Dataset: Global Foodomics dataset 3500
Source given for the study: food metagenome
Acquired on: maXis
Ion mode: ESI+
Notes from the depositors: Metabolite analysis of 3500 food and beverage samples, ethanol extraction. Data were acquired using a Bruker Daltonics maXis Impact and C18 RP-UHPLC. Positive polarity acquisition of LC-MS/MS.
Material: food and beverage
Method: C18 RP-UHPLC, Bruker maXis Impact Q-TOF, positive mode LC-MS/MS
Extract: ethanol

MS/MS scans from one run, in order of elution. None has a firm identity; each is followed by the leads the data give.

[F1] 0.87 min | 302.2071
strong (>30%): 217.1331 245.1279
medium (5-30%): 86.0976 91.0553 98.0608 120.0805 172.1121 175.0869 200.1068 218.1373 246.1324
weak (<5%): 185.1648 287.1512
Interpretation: Ion formula probably C14H28N3O4+. Much of the strong signal is not assigned to this ion.

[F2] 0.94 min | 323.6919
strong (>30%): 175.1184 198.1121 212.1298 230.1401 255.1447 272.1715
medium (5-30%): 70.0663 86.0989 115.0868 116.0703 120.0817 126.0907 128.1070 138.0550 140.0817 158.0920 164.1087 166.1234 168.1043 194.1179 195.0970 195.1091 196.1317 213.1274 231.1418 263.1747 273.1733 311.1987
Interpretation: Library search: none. No confident formula. Small ions: 120.0817 C8H10N+, 116.0703 C5H10NO2+, 115.0868 C5H11N2O+.

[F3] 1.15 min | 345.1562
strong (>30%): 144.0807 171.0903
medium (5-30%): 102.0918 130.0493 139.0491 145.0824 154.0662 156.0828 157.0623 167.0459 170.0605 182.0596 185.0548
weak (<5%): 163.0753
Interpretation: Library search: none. No confident formula. Small ions: 144.0807 C10H10N+, 130.0493 C5H8NO3+, 102.0918 C5H12NO+.
